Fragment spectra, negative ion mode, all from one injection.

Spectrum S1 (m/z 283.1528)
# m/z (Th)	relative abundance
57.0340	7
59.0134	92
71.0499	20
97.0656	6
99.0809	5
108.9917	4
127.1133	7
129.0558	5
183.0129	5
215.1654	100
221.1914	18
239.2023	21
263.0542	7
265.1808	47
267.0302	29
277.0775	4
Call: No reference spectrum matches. Formula: undetermined.

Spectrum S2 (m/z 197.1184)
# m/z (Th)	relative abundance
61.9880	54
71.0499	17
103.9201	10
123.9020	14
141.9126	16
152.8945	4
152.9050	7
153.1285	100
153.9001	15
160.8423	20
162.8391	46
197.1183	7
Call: Composition C11H17O3-; not identified further. Some main peaks are unassigned, so the spectrum may be mixed.

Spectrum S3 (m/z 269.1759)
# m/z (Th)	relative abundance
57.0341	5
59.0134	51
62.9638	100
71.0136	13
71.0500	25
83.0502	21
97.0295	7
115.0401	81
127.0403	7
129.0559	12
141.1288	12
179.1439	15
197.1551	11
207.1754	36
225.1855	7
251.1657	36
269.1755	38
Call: Composition C15H25O4-; not identified further.
Peak assignments: 57.0341 = C3H5O- | 59.0134 = C2H3O2- | 71.0136 = C3H3O2- | 71.0500 = C4H7O- | 83.0502 = C5H7O- | 97.0295 = C5H5O2- | 115.0401 = C5H7O3- | 127.0403 = C6H7O3- | 129.0559 = C6H9O3- | 141.1288 = C9H17O- | 179.1439 = C12H19O- loss of C3H6O3 | 197.1551 = C12H21O2- loss of C3H4O2 | 207.1754 = C14H23O- loss of CH2O3 | 225.1855 = C14H25O2- loss of CO2 | 251.1657 = C15H23O3- loss of H2O | 269.1755 = C15H25O4- (precursor)

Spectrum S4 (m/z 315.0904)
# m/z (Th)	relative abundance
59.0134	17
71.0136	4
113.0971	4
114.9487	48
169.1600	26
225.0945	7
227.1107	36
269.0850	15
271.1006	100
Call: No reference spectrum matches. Formula: undetermined. Neutral losses: CO2 to 271.1006, CH2O2 to 269.0850.
